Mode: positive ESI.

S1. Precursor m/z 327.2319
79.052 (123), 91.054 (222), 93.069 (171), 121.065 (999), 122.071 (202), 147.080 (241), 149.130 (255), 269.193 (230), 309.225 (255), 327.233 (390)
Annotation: Likely formula C22H30O2 ([M+H]+, ion C22H31O2+). Class: Steroids and steroid derivatives. Confidence 0.78. Elutes at 5.8 min.
Annotated peaks: 327.233 C22H31O2+ precursor | 147.080 C10H11O+ | 122.071 C8H10O+• | 121.065 C8H9O+ | 93.069 C7H9+ | 91.054 C7H7+
Possible structures for C22H30O2 [M+H]+ (probability): CC(C=O)C1CCC2C3CCC4=CC(=O)C=CC4(C)C3CCC12C, p=0.15 | CC(=O)C1(C)CCC2C3CCC4=CC(=O)C=CC4(C)C3CCC21C, p=0.14 | CCC(=O)C1CCC2C3CCC4=CC(=O)C=CC4(C)C3CCC12C, p=0.06 | other, p=0.65

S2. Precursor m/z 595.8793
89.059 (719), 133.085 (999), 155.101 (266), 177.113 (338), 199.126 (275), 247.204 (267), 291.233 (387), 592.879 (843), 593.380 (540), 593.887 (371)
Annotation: By mass alone: 89.059 C4H9O2+. Possible markers: 89.059 (polyethylene glycol unit). Elutes at 6.2 min.

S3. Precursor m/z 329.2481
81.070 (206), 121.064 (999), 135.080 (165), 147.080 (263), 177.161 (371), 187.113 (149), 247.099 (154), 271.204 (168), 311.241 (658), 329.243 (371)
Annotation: Likely formula C22H32O2 ([M+H]+, ion C22H33O2+). Confidence 0.81. Elutes at 5.3 min.
Annotated peaks: 329.243 C22H33O2+ precursor | 271.204 C19H27O+ | 147.080 C10H11O+ | 135.080 C9H11O+ | 121.064 C8H9O+ | 81.070 C6H9+
Possible structures for C22H32O2 [M+H]+ (probability): CC(CO)C1CCC2C3CCC4=CC(=O)C=CC4(C)C3CCC12C, p=0.29 | CCC1(C)CC(O)C2(C)CCC3c4ccc(OC)cc4CCC3C12, p=0.08 | CCCCC12CCC3c4ccc(OC)cc4CCC3C1CCC2O, p=0.08 | other, p=0.55

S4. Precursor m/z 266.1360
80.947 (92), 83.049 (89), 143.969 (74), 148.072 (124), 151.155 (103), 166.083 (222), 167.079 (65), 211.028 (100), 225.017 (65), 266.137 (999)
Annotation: Likely formula C12H21NO4 ([M+Na]+, ion C12H21NNaO4+). Elutes at 1.3 min.

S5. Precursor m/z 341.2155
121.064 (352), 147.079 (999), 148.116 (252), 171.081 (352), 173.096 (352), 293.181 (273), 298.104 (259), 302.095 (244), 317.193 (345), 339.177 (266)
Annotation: Ranked ion formulas (unconfirmed): C19H33O3S+ (score 0.12, explains 35%). Elutes at 4.9 min.

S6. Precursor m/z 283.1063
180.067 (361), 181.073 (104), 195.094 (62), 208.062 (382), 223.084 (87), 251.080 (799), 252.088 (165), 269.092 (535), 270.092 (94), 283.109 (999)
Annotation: Mass differences fit CH4O to 251.080, C2H4O2 to 223.084. Ranked ion formulas (unconfirmed): C16H15N2O3+ (score 0.17, explains 66%). Elutes at 4.1 min.

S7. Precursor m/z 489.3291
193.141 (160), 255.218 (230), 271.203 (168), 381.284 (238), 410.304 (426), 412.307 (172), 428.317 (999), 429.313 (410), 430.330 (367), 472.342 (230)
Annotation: No annotation. Elutes at 4.7 min.

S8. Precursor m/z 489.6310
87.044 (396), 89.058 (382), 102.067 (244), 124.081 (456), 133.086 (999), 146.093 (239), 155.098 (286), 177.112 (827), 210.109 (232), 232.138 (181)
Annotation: By mass alone: 133.086 C6H13O3+, 87.044 C4H7O2+. Possible markers: 133.086 (polyethylene glycol unit). Elutes at 3.8 min.

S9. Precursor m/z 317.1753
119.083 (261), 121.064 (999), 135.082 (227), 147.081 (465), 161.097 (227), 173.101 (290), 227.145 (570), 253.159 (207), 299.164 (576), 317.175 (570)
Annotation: Ion formula C19H25O4+; adduct and structure open. This scan alone may not settle the call. Elutes at 3.2 min.

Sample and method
Organism: Homo sapiens
Mass spectrometer: maXis
Study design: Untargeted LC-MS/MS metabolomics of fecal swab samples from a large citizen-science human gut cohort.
Clinical group: healthy
Extract: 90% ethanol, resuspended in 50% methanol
Material: feces
Data set: AmericanGut3K dataset
Accession: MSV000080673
